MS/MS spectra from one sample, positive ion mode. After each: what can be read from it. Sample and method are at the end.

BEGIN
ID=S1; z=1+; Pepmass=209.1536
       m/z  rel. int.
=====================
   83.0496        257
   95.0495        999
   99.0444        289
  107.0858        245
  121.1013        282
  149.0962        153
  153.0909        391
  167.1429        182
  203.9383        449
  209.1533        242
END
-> Low-mass fragments fit 167.1429 C11H19O+, 149.0962 C10H13O+, 107.0858 C8H11+, 99.0444 C5H7O2+, 95.0495 C6H7O+, 83.0496 C5H7O+. No formula scored well. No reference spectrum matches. Elutes at 1.8 min.

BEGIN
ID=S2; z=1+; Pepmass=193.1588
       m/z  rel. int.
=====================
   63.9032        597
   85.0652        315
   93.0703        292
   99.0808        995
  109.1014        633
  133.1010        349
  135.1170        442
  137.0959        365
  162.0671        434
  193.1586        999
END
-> Low-mass fragments fit 137.0959 C9H13O+, 109.1014 C8H13+, 99.0808 C6H11O+, 93.0703 C7H9+, 85.0652 C5H9O+. No formula scored well. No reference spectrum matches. Elutes at 1.8 min.

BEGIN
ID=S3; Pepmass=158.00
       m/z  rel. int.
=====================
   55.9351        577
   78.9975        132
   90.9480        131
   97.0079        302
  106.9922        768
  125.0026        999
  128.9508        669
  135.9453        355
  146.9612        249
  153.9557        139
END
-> Reads as inorganic or metal-containing ion. Elutes at 1.8 min.

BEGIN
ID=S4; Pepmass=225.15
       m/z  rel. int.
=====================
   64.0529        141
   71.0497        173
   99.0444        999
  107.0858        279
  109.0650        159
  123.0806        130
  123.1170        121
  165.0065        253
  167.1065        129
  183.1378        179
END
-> Low-mass fragments fit 123.1170 C9H15+, 123.0806 C8H11O+, 109.0650 C7H9O+, 107.0858 C8H11+, 99.0444 C5H7O2+, 71.0497 C4H7O+. No formula scored well. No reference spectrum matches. Elutes at 1.8 min.

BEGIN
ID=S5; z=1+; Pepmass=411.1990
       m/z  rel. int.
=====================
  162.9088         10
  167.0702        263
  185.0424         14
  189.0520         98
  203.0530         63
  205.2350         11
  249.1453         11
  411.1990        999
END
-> No formula scored well. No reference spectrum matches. Elutes at 1.8 min.

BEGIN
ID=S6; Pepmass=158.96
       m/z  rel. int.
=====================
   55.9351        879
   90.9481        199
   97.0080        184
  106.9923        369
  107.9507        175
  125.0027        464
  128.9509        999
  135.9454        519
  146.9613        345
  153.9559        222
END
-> Reads as inorganic or metal-containing ion. Elutes at 1.9 min.

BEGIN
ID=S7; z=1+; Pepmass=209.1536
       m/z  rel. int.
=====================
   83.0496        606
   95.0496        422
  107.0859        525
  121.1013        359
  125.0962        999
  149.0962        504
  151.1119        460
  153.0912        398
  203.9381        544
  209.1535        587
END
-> Low-mass fragments fit 153.0912 C9H13O2+, 151.1119 C10H15O+, 149.0962 C10H13O+, 125.0962 C8H13O+, 107.0859 C8H11+, 95.0496 C6H7O+, 83.0496 C5H7O+. No formula scored well. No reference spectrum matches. Elutes at 1.9 min.

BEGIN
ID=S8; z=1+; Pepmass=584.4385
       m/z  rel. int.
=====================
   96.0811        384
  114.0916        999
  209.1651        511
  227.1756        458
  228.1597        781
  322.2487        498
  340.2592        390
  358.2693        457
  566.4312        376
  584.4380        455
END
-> Low-mass fragments fit 114.0916 C6H12NO+, 96.0811 C6H10N+. No formula scored well. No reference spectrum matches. Elutes at 1.9 min.

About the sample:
Species: Euphorbiaceae
Instrument: Q-Exactive Plus
Study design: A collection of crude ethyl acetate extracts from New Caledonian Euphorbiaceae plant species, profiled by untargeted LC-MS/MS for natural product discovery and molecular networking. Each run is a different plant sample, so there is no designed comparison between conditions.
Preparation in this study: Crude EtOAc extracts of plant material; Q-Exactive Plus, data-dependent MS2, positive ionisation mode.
Method: Q-Exactive Plus, ddMS2, positive mode
Extract: ethyl acetate
Material: plant crude extract
Setting: New Caledonia
Dataset: New Caledonian Euphorbiaceae part1
Accession: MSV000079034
